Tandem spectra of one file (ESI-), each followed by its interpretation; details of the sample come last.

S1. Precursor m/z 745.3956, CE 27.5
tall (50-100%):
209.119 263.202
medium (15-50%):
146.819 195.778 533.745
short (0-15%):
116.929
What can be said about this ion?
Tentative formulas, best first: C44H57O10- (score 0.26, explains 54%).

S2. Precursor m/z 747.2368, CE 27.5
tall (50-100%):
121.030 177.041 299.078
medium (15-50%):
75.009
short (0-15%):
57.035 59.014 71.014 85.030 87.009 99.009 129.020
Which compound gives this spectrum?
Tentative formulas, best first: C32H43O20- (score 0.52, explains 100%). The first would be C32H44O20 as [M-H]-. Under C32H43O20-: fragments: 299.078 C13H15O8-, 177.041 C6H9O6-, 129.020 C5H5O4-, 121.030 C7H5O2-, 99.009 C4H3O3-, 87.009 C3H3O3-, 85.030 C4H5O2-, 75.009 C2H3O3-, 71.014 C3H3O2-, 59.014 C2H3O2-, 57.035 C3H5O-.

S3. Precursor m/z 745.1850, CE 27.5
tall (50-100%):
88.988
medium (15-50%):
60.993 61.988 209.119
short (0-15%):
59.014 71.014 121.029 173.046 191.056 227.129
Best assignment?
Small ions: 173.046 C7H9O5-, 71.014 C3H3O2-, 59.014 C2H3O2-.

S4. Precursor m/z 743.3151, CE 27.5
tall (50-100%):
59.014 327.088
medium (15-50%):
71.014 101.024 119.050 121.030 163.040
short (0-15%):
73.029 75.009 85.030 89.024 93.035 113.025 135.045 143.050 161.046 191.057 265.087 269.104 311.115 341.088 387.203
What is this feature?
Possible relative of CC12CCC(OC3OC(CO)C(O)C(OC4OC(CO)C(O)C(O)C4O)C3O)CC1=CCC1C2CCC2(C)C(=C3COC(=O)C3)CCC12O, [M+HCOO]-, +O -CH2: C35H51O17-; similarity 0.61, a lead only. Tentative formulas, best first: C35H51O17- (score 0.40, explains 100%). Small ions: 113.025 C5H5O3-, 101.024 C4H5O3-, 93.035 C6H5O-, 89.024 C3H5O3-, 85.030 C4H5O2-, 75.009 C2H3O3-, 73.029 C3H5O2-, 71.014 C3H3O2-, 59.014 C2H3O2-.

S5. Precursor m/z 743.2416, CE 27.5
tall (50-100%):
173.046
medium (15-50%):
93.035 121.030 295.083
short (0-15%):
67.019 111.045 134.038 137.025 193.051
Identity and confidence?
Tentative formulas, best first: C33H43O19- (score 0.69, explains 100%); C44H40O9P- (score 0.15, explains 100%). The first would be C33H44O19 as [M-H]-. Under C33H43O19-: fragment formulas: 295.083 C14H15O7-, 193.051 C10H9O4-, 173.046 C7H9O5-, 137.025 C7H5O3-, 121.030 C7H5O2-, 111.045 C6H7O2-, 93.035 C6H5O-, 67.019 C4H3O-.

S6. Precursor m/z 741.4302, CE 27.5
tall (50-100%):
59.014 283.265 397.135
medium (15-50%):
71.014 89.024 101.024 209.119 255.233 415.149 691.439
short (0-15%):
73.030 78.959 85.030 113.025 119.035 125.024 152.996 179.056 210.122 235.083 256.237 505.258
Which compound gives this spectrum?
Small ions: 125.024 C6H5O3-, 113.025 C5H5O3-, 101.024 C4H5O3-, 89.024 C3H5O3-, 85.030 C4H5O2-, 73.030 C3H5O2-, 71.014 C3H3O2-, 59.014 C2H3O2-. Possible markers: 89.024 (lactate).

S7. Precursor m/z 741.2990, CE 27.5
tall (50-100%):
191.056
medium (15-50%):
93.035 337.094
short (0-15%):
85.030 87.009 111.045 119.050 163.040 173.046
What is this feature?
Tentative formulas, best first: C35H49O17- (score 0.51, explains 93%). The first would be C35H50O17 as [M-H]-. Under C35H49O17-: main product ions: 337.094 C16H17O8-, 191.056 C7H11O6-, 173.046 C7H9O5-, 163.040 C9H7O3-, 119.050 C8H7O-, 111.045 C6H7O2-, 93.035 C6H5O-, 87.009 C3H3O3-, 85.030 C4H5O2-.

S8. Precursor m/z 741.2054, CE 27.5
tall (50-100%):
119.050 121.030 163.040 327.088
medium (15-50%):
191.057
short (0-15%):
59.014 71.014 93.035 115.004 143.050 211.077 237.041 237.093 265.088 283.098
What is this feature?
Tentative formulas, best first: C36H37O17- (score 0.41, explains 98%). Small ions: 115.004 C4H3O4-, 93.035 C6H5O-, 71.014 C3H3O2-, 59.014 C2H3O2-.

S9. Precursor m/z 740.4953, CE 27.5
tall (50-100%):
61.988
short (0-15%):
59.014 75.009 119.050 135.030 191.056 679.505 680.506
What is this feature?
Tentative formulas, best first: C40H70NO11- (score 0.83, explains 87%). Under C40H70NO11-: fragments: 191.056 C7H11O6-, 135.030 C4H7O5-, 119.050 C8H7O-, 75.009 C2H3O3-, 59.014 C2H3O2-.

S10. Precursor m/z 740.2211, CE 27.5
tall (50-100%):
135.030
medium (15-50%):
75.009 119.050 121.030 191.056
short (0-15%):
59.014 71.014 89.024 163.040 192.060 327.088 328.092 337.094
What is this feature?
Small ions: 89.024 C3H5O3-, 75.009 C2H3O3-, 71.014 C3H3O2-, 59.014 C2H3O2-.

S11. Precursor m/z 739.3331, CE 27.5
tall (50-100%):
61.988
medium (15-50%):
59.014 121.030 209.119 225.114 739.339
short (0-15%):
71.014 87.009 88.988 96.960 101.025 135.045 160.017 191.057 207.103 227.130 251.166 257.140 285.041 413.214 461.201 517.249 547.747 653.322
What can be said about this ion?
Small ions: 101.025 C4H5O3-, 71.014 C3H3O2-, 59.014 C2H3O2-.

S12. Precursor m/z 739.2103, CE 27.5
tall (50-100%):
145.030 [C9H5O2-]
medium (15-50%):
117.035 [C8H5O-]
short (0-15%):
59.014 [C2H3O2-]
Which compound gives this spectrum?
Tentatively CC(=O)OCC1OC(OC2(COC(C)=O)OC(CO)C(OC(C)=O)C2OC(=O)C=Cc2ccc(O)cc2)C(OC(C)=O)C(OC(C)=O)C1OC(C)=O or a related isomer (C33H40O19, [M-H]-).

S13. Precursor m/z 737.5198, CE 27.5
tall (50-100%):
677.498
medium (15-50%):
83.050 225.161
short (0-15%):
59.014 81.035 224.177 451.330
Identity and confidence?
Losses from the precursor: C2H4O2 to 677.498. Small ions: 83.050 C5H7O-, 81.035 C5H5O-, 59.014 C2H3O2-.

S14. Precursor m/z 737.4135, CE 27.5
tall (50-100%):
197.119 [C11H17O3-] 277.218 [C18H29O2-] 737.414 [C39H61O13- precursor]
short (0-15%):
59.014 [C2H3O2-] 61.989 71.014 [C3H3O2-] 78.959 113.024 [C5H5O3-] 179.108 [C11H15O2-] 209.119 [C12H17O3-] 221.843 223.098 [C12H15O4-] 253.095 603.964 719.410
What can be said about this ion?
Likely formula C39H62O13 ([M-H]-, ion C39H61O13-).

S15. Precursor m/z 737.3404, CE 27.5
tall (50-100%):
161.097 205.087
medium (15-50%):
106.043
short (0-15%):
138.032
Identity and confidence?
Tentative formulas, best first: C37H53O15- (score 0.24, explains 94%).

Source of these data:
Organism listed for the study: Prunus persica
Acquired on: Q Exactive
Data set: Reference metabolome of Prunus persica, several tissues, redundant spectra removed
